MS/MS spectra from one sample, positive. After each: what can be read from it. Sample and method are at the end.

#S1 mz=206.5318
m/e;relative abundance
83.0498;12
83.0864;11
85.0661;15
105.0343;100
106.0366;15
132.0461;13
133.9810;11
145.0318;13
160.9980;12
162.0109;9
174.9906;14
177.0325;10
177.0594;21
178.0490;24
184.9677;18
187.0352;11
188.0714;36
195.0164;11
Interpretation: No formula scored well. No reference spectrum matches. tR 1.4 min.

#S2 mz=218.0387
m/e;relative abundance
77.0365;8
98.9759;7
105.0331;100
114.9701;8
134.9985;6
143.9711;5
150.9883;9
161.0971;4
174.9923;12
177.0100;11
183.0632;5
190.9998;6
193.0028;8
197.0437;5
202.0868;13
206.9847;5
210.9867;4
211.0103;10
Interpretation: Ranked ion formulas (unconfirmed): C10H8N3OS+, score 0.10. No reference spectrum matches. tR 1.4 min.

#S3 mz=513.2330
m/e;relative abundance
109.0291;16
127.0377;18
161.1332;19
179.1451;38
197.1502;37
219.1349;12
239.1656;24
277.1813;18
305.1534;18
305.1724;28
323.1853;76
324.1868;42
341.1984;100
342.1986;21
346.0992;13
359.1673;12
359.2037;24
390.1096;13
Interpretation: Fragments with one fitting formula: 161.1332 C12H17+. No formula scored well. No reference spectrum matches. tR 4.4 min.

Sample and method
Organism or sample type: Citrus sinensis
MS platform: maXis 4G
Preparation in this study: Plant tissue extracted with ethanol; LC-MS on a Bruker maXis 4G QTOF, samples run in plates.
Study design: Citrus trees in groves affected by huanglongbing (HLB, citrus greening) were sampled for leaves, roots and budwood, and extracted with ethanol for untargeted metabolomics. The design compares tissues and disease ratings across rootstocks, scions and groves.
Strain: Parson Brown
Hlb disease rating: 2
Material: Leaf
Health: Survivor
Genotype: rootstock: Sour Orange
Study: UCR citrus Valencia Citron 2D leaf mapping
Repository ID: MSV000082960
